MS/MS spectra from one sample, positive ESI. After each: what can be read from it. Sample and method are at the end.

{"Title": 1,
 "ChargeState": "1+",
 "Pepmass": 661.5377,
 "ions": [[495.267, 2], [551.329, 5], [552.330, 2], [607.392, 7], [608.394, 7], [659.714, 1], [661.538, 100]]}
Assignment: Best ion formula, uncertain: C39H74NaO6+. A better scan would help confirm this. Retention 12.1 min.

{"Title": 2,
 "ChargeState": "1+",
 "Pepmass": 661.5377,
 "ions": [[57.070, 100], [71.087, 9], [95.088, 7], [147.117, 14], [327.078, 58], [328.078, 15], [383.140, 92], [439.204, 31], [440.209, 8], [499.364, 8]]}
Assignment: Best ion formula, uncertain: C39H74NaO6+. A better scan would help confirm this. Retention 12.1 min.

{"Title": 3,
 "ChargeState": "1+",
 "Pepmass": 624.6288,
 "ions": [[69.070, 6, "C5H9+"], [72.089, 4], [229.190, 1], [283.259, 4], [311.298, 8], [340.357, 21, "C22H46NO+"], [341.017, 1], [341.362, 4], [353.337, 4], [624.629, 100, "precursor"]]}
Assignment: Tentatively 2-[2-hydroxyethyl(octadecyl)amino]ethyl octadecanoate, CCCCCCCCCCCCCCCCCCN(CCO)CCOC(=O)CCCCCCCCCCCCCCCCC or a related isomer (C40H81NO3, [M+H]+). Class: Fatty Acyls. A better scan would help confirm this. Retention 12.1 min.
Structure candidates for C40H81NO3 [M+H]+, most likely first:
- 2-[2-hydroxyethyl(octadecyl)amino]ethyl octadecanoate, CCCCCCCCCCCCCCCCCCN(CCO)CCOC(=O)CCCCCCCCCCCCCCCCC 65%
- other 35%

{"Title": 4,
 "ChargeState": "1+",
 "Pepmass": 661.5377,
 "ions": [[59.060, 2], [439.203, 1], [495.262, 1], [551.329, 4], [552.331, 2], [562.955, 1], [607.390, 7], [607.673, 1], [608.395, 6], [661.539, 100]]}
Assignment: Best ion formula, uncertain: C39H74NaO6+. A better scan would help confirm this. Retention 12.1 min.

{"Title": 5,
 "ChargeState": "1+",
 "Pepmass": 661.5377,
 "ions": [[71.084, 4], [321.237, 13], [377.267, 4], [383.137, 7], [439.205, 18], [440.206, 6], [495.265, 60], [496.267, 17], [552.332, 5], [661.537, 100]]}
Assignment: Best ion formula, uncertain: C39H74NaO6+. Retention 12.1 min.

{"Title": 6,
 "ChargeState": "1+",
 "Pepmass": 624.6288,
 "ions": [[57.071, 19, "C4H9+"], [88.075, 22, "C4H10NO+"], [311.294, 90, "C20H39O2+"], [312.298, 25], [315.191, 8], [340.357, 100, "C22H46NO+"], [341.360, 37], [358.368, 22, "C22H48NO2+"], [359.373, 9], [624.625, 16, "precursor"]]}
Assignment: Tentatively 2-[2-hydroxyethyl(octadecyl)amino]ethyl octadecanoate, CCCCCCCCCCCCCCCCCCN(CCO)CCOC(=O)CCCCCCCCCCCCCCCCC or a related isomer (C40H81NO3, [M+H]+). Class: Fatty Acyls. Retention 12.1 min.
Structure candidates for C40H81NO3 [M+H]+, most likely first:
- 2-[2-hydroxyethyl(octadecyl)amino]ethyl octadecanoate, CCCCCCCCCCCCCCCCCCN(CCO)CCOC(=O)CCCCCCCCCCCCCCCCC 70%
- other 30%

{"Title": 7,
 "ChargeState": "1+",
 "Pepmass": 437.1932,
 "ions": [[161.130, 5], [212.165, 5], [281.228, 9, "C21H29+"], [392.179, 7], [437.193, 100, "precursor"]]}
Assignment: Best ion formula, uncertain: C24H30NaO6+. A better scan would help confirm this. Retention 12.1 min.
Structure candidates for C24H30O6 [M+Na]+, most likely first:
- Eplerenone, COC(=O)C1CC2=CC(=O)CCC2(C)C23OC2CC2(C)C(CCC24CCC(=O)O4)C13 32%
- other 68%

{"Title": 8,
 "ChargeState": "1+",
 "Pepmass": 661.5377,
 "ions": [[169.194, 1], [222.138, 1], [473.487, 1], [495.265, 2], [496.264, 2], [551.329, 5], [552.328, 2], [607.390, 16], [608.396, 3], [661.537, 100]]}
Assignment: Best ion formula, uncertain: C39H74NaO6+. A better scan would help confirm this. Retention 12.1 min.

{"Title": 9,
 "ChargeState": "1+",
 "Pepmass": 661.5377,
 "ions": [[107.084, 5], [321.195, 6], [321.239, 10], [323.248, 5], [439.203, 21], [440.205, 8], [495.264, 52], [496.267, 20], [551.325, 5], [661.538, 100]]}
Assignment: Best ion formula, uncertain: C39H74NaO6+. Retention 12.1 min.

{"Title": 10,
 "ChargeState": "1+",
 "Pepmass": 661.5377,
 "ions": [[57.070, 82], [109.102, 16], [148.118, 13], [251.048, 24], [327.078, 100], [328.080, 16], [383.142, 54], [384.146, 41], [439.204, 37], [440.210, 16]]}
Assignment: Best ion formula, uncertain: C39H74NaO6+. A better scan would help confirm this. Retention 12.1 min.

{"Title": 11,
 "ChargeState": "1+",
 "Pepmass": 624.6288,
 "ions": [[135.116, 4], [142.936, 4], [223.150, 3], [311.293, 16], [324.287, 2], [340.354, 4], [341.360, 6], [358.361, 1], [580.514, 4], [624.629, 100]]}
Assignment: Best ion formula, uncertain: C40H82NO3+. Retention 12.1 min.

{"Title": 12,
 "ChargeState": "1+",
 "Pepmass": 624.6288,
 "ions": [[67.054, 7, "C5H7+"], [71.086, 8, "C5H11+"], [88.075, 24, "C4H10NO+"], [102.090, 6], [311.294, 59, "C20H39O2+"], [312.300, 18], [313.300, 7], [340.357, 100, "C22H46NO+"], [341.360, 29], [624.629, 8, "precursor"]]}
Assignment: Tentatively 2-[2-hydroxyethyl(octadecyl)amino]ethyl octadecanoate, CCCCCCCCCCCCCCCCCCN(CCO)CCOC(=O)CCCCCCCCCCCCCCCCC or a related isomer (C40H81NO3, [M+H]+). Class: Fatty Acyls. Retention 12.1 min.
Structure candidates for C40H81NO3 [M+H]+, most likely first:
- 2-[2-hydroxyethyl(octadecyl)amino]ethyl octadecanoate, CCCCCCCCCCCCCCCCCCN(CCO)CCOC(=O)CCCCCCCCCCCCCCCCC 70%
- other 30%

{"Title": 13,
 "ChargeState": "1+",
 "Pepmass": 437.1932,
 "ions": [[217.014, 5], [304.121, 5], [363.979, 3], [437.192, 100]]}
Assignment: Best ion formula, uncertain: C24H30NaO6+. Retention 12.1 min.
Structure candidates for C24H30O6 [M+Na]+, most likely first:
- Fukanedone c, CC(C)=CC(=O)C=C(C)CCCC1(C)OC(=O)C(C(=O)c2ccc(O)cc2O)C1C 25%
- other 75%

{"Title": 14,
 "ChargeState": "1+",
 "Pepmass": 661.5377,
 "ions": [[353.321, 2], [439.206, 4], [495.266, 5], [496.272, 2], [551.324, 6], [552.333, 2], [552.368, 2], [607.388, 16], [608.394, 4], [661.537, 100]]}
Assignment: Best ion formula, uncertain: C39H74NaO6+. A better scan would help confirm this. Retention 12.1 min.

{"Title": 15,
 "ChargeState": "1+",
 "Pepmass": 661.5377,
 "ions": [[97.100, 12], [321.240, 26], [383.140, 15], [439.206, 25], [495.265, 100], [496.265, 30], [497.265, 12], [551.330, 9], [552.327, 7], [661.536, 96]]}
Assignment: Best ion formula, uncertain: C39H74NaO6+. Much of the strong signal is not assigned to this ion. Retention 12.1 min.

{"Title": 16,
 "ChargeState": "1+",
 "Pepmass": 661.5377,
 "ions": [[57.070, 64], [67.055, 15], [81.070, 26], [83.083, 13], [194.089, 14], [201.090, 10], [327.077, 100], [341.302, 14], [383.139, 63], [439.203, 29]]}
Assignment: Best ion formula, uncertain: C39H74NaO6+. A better scan would help confirm this. Retention 12.1 min.

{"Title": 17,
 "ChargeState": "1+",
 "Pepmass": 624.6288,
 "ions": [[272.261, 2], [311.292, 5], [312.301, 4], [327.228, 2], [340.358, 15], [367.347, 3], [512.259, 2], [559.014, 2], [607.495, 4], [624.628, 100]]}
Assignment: The ion is C40H82NO3+. Retention 12.1 min.

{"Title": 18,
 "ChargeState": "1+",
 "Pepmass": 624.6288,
 "ions": [[57.069, 11, "C4H9+"], [71.085, 12, "C5H11+"], [88.075, 11, "C4H10NO+"], [102.092, 15, "C5H12NO+"], [311.293, 98, "C20H39O2+"], [312.298, 19], [313.300, 12], [340.357, 100, "C22H46NO+"], [341.360, 17], [358.369, 9, "C22H48NO2+"]]}
Assignment: Tentatively 2-[2-hydroxyethyl(octadecyl)amino]ethyl octadecanoate, CCCCCCCCCCCCCCCCCCN(CCO)CCOC(=O)CCCCCCCCCCCCCCCCC or a related isomer (C40H81NO3, [M+H]+). Class: Fatty Acyls. Retention 12.1 min.
Structure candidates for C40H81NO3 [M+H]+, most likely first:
- 2-[2-hydroxyethyl(octadecyl)amino]ethyl octadecanoate, CCCCCCCCCCCCCCCCCCN(CCO)CCOC(=O)CCCCCCCCCCCCCCCCC 70%
- other 30%

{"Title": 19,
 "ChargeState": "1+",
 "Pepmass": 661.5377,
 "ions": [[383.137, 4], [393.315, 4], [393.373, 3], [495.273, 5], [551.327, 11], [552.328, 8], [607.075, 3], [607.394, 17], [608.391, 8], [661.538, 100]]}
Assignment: Best ion formula, uncertain: C39H74NaO6+. A better scan would help confirm this. Retention 12.1 min.

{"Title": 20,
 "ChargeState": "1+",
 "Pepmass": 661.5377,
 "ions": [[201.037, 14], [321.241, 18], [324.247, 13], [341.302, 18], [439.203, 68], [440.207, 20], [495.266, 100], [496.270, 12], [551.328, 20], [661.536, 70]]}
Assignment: Best ion formula, uncertain: C39H74NaO6+. Much of the strong signal is not assigned to this ion. Retention 12.2 min.

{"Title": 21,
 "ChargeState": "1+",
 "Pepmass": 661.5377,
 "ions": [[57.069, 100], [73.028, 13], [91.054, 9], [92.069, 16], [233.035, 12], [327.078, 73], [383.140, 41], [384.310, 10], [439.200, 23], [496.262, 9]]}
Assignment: Best ion formula, uncertain: C39H74NaO6+. A better scan would help confirm this. Retention 12.2 min.

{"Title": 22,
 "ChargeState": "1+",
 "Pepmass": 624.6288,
 "ions": [[57.071, 4, "C4H9+"], [311.295, 12, "C20H39O2+"], [312.295, 1], [340.324, 1], [340.357, 12, "C22H46NO+"], [341.362, 3], [545.426, 1], [586.440, 2], [609.403, 1], [624.628, 100, "precursor"]]}
Assignment: The ion is C40H82NO3+. Class: Fatty Acyls. A better scan would help confirm this. Retention 12.2 min.
Structure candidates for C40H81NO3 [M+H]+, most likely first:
- 2-[2-hydroxyethyl(octadecyl)amino]ethyl octadecanoate, CCCCCCCCCCCCCCCCCCN(CCO)CCOC(=O)CCCCCCCCCCCCCCCCC 21%
- other 79%

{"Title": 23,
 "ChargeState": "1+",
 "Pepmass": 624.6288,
 "ions": [[57.069, 15, "C4H9+"], [70.065, 8, "C4H8N+"], [71.085, 6, "C5H11+"], [88.075, 14, "C4H10NO+"], [102.092, 7, "C5H12NO+"], [311.294, 89, "C20H39O2+"], [312.300, 15], [340.358, 100, "C22H46NO+"], [341.360, 29], [624.630, 21, "precursor"]]}
Assignment: Tentatively 2-[2-hydroxyethyl(octadecyl)amino]ethyl octadecanoate, CCCCCCCCCCCCCCCCCCN(CCO)CCOC(=O)CCCCCCCCCCCCCCCCC or a related isomer (C40H81NO3, [M+H]+). Class: Fatty Acyls. Retention 12.2 min.
Structure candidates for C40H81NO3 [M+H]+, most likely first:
- 2-[2-hydroxyethyl(octadecyl)amino]ethyl octadecanoate, CCCCCCCCCCCCCCCCCCN(CCO)CCOC(=O)CCCCCCCCCCCCCCCCC 69%
- other 31%

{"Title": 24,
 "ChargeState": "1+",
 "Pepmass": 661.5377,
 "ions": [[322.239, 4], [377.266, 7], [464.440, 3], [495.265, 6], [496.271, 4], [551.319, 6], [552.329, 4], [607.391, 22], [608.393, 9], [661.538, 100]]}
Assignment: Best ion formula, uncertain: C39H74NaO6+. A better scan would help confirm this. Retention 12.2 min.

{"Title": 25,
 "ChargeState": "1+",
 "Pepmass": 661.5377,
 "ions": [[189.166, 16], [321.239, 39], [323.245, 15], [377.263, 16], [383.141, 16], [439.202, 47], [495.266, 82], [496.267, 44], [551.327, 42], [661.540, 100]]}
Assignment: Best ion formula, uncertain: C39H74NaO6+. Much of the strong signal is not assigned to this ion. Retention 12.2 min.

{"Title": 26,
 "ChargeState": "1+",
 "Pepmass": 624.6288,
 "ions": [[70.065, 7, "C4H8N+"], [71.086, 12], [88.076, 13, "C4H10NO+"], [102.091, 7, "C5H12NO+"], [311.294, 69, "C20H39O2+"], [312.298, 35], [340.358, 100, "C22H46NO+"], [341.358, 30], [358.366, 13], [624.629, 12, "precursor"]]}
Assignment: Tentatively 2-[2-hydroxyethyl(octadecyl)amino]ethyl octadecanoate, CCCCCCCCCCCCCCCCCCN(CCO)CCOC(=O)CCCCCCCCCCCCCCCCC or a related isomer (C40H81NO3, [M+H]+). Class: Fatty Acyls. Retention 12.2 min.
Structure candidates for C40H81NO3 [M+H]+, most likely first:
- 2-[2-hydroxyethyl(octadecyl)amino]ethyl octadecanoate, CCCCCCCCCCCCCCCCCCN(CCO)CCOC(=O)CCCCCCCCCCCCCCCCC 70%
- other 30%

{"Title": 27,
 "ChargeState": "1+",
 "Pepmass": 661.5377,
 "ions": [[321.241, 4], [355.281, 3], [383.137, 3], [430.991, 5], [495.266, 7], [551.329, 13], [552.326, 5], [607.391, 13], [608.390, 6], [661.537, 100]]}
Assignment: Best ion formula, uncertain: C39H74NaO6+. A better scan would help confirm this. Retention 12.2 min.

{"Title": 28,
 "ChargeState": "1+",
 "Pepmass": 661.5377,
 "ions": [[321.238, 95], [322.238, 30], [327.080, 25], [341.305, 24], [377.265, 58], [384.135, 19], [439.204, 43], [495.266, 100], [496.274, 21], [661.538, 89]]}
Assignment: Best ion formula, uncertain: C39H74NaO6+. Retention 12.2 min.

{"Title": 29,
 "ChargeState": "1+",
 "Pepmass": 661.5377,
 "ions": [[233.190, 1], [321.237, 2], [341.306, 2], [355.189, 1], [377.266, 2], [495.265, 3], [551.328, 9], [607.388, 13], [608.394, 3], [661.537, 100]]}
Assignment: Best ion formula, uncertain: C39H74NaO6+. A better scan would help confirm this. Retention 12.2 min.

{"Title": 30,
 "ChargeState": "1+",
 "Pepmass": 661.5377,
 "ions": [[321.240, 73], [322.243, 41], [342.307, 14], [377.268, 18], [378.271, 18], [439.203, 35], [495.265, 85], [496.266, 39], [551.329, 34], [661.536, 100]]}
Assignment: Best ion formula, uncertain: C39H74NaO6+. Much of the strong signal is not assigned to this ion. Retention 12.2 min.

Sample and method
Sample origin: Tunicata
MS platform: 6545 Q-TOF LC/MS
Preparation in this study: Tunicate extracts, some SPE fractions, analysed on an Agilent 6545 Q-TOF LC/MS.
Method: Agilent 6545 Q-TOF LC/MS
Material: tunicate
Study: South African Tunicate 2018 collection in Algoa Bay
